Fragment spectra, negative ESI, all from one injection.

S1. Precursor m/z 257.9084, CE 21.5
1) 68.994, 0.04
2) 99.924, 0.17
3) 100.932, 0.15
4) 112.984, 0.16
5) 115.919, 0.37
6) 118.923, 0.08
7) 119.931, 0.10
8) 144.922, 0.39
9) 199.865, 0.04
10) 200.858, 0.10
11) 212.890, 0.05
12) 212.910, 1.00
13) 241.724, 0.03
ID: Likely inorganic or metal-containing ion. Estimated probability 0.80. RT 0.6 min.

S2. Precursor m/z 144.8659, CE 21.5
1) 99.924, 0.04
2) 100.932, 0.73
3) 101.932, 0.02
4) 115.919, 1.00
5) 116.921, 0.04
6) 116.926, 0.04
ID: Likely inorganic or metal-containing ion. Estimated probability 0.80. The spectrum may be mixed. RT 0.6 min.

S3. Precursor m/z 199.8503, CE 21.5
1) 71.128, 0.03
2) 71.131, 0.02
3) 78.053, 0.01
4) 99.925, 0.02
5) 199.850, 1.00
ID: Likely inorganic or metal-containing ion. This scan alone may not settle the call. Estimated probability 0.78. RT 0.6 min.

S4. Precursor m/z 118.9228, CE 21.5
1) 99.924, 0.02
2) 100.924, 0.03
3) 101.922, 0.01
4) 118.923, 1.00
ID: Likely inorganic or metal-containing ion. Estimated probability 0.80. RT 0.6 min.

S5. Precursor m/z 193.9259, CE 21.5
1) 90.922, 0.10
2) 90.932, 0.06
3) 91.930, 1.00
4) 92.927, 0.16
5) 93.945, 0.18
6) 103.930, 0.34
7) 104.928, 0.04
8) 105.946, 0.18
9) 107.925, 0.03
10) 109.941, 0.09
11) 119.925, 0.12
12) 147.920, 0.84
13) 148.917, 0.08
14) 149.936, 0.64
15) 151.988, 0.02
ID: Likely inorganic or metal-containing ion. Estimated probability 0.80. RT 0.6 min.

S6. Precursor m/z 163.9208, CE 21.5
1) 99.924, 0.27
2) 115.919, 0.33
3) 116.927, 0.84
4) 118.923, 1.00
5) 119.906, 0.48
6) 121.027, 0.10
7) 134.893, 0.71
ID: Likely inorganic or metal-containing ion. Estimated probability 0.80. The spectrum may be mixed. RT 0.6 min.

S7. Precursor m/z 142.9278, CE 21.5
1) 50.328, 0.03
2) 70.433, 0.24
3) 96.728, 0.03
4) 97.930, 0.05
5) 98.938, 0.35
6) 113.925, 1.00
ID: Likely inorganic or metal-containing ion. This scan alone may not settle the call. Estimated probability 0.78. RT 0.6 min.

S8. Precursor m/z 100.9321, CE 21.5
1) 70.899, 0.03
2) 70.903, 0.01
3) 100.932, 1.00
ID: Likely inorganic or metal-containing ion. Estimated probability 0.80. RT 0.6 min.

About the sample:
Species: Solanum lycopersicum
MS platform: Thermo Q Exactive Plus Orbitrap
Method: C30 reversed phase, negative mode
Strain: Moneymaker
Extract: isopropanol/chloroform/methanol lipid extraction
Material: roots
Treatment: control (no waterlogging)
Sample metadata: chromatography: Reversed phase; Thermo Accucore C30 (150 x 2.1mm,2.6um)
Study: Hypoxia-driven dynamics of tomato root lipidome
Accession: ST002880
